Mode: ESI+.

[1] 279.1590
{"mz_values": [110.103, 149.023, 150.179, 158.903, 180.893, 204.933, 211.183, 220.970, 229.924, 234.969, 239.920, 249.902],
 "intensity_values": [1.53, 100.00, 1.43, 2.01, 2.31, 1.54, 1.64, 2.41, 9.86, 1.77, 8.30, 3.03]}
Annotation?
Likely formula C16H22O4 ([M+H]+, ion C16H23O4+). Class: Benzene and substituted derivatives. A better scan would help confirm this. (p = 0.76). RT = 0.5 min.
Structure candidates for C16H22O4 [M+H]+, most likely first: Dibutyl phthalate, CCCCOC(=O)c1ccccc1C(=O)OCCCC (0.28); MEHP, CCCCC(CC)COC(=O)c1ccccc1C(=O)O (0.08); Diisobutyl phthalate, CC(C)COC(=O)c1ccccc1C(=O)OCC(C)C (0.07); Octyl hydrogen phthalate, CCCCCCCCOC(=O)c1ccccc1C(=O)O (0.04); not listed (0.53)
Peak assignments: 149.023 = C8H5O3+

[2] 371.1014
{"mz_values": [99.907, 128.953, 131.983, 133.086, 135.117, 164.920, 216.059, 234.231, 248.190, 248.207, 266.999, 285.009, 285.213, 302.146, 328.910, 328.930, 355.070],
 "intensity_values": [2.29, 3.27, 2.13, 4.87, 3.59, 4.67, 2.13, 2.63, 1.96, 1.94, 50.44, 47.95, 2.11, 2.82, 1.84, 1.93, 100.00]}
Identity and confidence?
Likely siloxane background ion. (p = 0.95). RT = 0.8 min

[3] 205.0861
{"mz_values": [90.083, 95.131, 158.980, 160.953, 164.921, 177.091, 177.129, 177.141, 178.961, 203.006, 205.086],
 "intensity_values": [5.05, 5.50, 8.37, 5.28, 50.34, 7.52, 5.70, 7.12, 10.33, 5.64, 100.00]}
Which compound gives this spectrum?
Tentative composition C12H13O3+. A better scan would help confirm this. RT = 0.9 min

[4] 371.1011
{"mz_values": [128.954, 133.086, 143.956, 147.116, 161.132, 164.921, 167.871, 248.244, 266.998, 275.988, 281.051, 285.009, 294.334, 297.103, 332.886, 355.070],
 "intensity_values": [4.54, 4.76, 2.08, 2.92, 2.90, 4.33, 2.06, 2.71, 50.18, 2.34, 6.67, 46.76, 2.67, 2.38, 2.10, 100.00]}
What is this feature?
Likely siloxane background ion. (p = 0.95). RT = 1.2 min

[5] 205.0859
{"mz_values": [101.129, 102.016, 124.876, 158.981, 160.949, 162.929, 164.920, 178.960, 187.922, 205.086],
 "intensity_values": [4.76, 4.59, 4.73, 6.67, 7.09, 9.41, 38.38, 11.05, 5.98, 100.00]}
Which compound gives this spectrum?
Likely inorganic or metal-containing ion. (p = 0.80). RT = 1.5 min

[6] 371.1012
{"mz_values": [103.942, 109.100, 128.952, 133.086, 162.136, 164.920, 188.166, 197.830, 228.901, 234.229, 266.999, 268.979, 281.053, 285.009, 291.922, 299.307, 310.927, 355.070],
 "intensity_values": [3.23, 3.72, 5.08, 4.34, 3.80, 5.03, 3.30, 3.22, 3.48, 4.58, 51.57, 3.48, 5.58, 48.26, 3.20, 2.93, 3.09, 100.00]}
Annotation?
Likely siloxane background ion. (p = 0.95). RT = 1.7 min

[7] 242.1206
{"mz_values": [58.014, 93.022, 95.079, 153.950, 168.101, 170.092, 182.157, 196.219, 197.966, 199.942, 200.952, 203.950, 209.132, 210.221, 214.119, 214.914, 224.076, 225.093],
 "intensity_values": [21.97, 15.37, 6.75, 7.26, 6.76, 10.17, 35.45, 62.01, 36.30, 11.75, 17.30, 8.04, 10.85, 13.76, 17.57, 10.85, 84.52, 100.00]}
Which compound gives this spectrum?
Tentative composition C12H20NO2S+. Some main peaks are unassigned, so the spectrum may be mixed. RT = 1.9 min

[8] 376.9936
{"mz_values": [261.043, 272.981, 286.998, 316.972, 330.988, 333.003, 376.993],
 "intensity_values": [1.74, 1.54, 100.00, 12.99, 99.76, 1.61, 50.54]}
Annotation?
Losses from the precursor: CH2O2 to 330.988. Ranked ion formulas (unconfirmed): C13H11Cl2N2O7+, score 0.29. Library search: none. RT = 2.1 min

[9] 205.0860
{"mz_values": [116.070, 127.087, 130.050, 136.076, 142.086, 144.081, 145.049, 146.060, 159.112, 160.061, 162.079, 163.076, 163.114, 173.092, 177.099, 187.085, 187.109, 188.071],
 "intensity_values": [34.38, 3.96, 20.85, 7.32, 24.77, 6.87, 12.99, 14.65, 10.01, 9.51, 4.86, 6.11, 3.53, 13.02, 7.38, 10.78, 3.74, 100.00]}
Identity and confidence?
By mass alone: 144.081 C10H10N+, 142.086 C7H12NO2+, 136.076 C8H10NO+. Formula: undetermined. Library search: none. RT = 2.3 min

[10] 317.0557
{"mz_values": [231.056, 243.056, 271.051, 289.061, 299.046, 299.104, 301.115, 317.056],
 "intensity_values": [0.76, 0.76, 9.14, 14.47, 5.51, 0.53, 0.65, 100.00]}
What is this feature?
Losses from the precursor: H2O to 299.046, CO to 289.061, CH2O2 to 271.051. Ranked ion formulas (unconfirmed): C13H14N2NaO4S+, score 0.51. If right, neutral C13H14N2O4S, [M+Na]+. Under C13H14N2NaO4S+: fragment formulas: 299.046 C13H12N2NaO3S+, 289.061 C12H14N2NaO3S+, 271.051 C12H12N2NaO2S+, 243.056 C11H12N2NaOS+, 231.056 C10H12N2NaOS+. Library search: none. RT = 2.3 min

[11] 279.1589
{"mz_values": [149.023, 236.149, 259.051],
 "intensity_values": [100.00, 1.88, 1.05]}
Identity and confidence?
Tentative composition C16H23O4+. Class: Benzene and substituted derivatives. (p = 0.55). RT = 2.3 min.
Structure candidates for C16H22O4 [M+H]+, most likely first: Dibutyl phthalate, CCCCOC(=O)c1ccccc1C(=O)OCCCC (0.27); not listed (0.73)
Peak assignments: 149.023 = C8H5O3+

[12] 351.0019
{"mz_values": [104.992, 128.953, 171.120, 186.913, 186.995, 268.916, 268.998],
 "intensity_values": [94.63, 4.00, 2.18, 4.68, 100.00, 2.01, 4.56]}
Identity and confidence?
Reads as salt cluster ion (C8H12O8Na5+). (p = 0.97). RT = 2.6 min

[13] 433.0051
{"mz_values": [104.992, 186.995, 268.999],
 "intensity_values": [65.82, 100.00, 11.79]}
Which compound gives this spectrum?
Reads as salt cluster ion (C10H15O10Na6+). (p = 0.87). RT = 2.6 min

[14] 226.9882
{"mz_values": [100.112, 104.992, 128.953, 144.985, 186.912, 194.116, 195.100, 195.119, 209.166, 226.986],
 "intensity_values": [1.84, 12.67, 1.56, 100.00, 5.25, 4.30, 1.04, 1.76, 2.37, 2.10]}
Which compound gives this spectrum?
Reads as salt cluster ion (C4H7O5Na4+). (p = 0.97). RT = 2.6 min

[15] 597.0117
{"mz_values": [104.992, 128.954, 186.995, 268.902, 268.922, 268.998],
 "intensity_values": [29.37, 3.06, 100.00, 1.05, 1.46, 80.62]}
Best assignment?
Reads as salt cluster ion (C14H21O14Na8+). (p = 0.94). RT = 2.7 min

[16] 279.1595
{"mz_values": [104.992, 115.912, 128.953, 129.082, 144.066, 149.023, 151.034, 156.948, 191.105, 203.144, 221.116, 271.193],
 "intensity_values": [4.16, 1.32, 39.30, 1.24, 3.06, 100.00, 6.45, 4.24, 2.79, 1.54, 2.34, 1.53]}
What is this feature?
Tentative composition C16H23O4+. A better scan would help confirm this. (p = 0.65). RT = 2.7 min.
Structure candidates for C16H22O4 [M+H]+, most likely first: Dibutyl phthalate, CCCCOC(=O)c1ccccc1C(=O)OCCCC (0.15); not listed (0.85)
Peak assignments: 149.023 = C8H5O3+

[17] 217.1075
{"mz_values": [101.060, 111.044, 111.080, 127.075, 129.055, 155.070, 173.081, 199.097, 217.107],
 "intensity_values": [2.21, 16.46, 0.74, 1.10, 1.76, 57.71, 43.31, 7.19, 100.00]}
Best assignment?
Losses from the precursor: H2O to 199.097. By mass alone: 173.081 C8H13O4+, 155.070 C8H11O3+, 111.044 C6H7O2+. Formula: undetermined. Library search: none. RT = 2.7 min

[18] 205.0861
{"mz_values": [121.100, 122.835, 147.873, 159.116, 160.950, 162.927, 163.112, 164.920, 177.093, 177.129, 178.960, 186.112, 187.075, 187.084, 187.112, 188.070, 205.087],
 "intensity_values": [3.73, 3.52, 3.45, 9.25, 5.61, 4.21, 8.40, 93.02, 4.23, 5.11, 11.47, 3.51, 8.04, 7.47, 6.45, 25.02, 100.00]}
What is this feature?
Tentative composition C12H13O3+. A better scan would help confirm this. RT = 2.8 min

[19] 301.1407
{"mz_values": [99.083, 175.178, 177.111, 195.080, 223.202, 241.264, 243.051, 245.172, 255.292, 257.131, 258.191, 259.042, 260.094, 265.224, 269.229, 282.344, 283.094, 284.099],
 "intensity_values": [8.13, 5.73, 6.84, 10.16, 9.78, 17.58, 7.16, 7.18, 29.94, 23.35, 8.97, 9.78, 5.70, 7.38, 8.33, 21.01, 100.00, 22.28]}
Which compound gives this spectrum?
Tentative composition C16H22NaO4+. Another ion of the same compound would help confirm this. RT = 3.2 min

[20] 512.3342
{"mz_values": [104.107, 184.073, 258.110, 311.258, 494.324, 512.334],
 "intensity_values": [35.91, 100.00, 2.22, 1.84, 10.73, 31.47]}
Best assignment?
A weak lead: LPC 16:0;O, C24H50NO8P, [M+H]+. (p = 0.99). RT = 3.6 min.
Peak assignments: 104.107 = C5H14NO+; 184.073 = C5H15NO4P+; 494.324 = C24H49NO7P+; 512.334 = precursor

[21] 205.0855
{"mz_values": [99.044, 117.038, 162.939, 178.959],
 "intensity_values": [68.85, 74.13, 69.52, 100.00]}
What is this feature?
Tentative composition C12H13O3+. RT = 3.9 min

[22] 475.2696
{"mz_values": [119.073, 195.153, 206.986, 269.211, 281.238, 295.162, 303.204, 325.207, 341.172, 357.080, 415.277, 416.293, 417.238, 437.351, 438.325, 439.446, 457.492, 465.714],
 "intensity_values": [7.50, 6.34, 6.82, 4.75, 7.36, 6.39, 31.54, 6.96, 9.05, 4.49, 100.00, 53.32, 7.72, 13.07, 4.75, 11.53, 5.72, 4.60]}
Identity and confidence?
Tentative composition C28H35N4O3+. A better scan would help confirm this. RT = 4.0 min

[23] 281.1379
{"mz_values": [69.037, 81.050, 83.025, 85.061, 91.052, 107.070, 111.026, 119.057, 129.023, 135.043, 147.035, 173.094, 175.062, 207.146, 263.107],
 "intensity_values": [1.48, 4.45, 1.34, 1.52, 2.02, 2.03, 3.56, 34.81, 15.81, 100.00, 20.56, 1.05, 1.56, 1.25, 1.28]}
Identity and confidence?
The ion is C15H21O5+. A better scan would help confirm this. (p = 0.97). RT = 4.1 min.
Structure candidates for C15H22O6 [M+H-H2O]+, most likely first: Cc1ccc(C2OC(CO)C(O)C(C(O)CO)O2)cc1C (0.09); Cc1ccc(C2OCC(O)C(C(O)C(O)CO)O2)cc1C (0.05); not listed (0.86)
Peak assignments: 135.043 = C8H7O2+

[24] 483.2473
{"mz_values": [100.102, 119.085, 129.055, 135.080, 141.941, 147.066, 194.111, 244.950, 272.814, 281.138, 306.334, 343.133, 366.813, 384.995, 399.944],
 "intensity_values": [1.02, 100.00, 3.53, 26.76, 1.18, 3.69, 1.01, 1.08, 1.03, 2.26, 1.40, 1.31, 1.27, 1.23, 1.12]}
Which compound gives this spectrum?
By mass alone: 135.080 C9H11O+, 119.085 C9H11+. Ranked ion formulas (unconfirmed): C27H35N2O6+, score 0.39. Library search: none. RT = 4.2 min

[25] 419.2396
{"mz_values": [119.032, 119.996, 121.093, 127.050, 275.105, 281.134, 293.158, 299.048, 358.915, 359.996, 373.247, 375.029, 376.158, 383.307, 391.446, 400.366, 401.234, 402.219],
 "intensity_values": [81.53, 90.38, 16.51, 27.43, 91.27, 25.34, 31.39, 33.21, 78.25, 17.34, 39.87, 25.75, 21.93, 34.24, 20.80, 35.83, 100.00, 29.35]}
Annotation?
By mass alone: 127.050 C5H7N2O2+. Formula: undetermined. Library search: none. RT = 4.4 min

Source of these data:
Source: Homo sapiens
Extract: modified Folch chloroform/methanol
Method: LC-MS positive mode, Orbitrap Velos, CSH column
Material: plasma
Dataset: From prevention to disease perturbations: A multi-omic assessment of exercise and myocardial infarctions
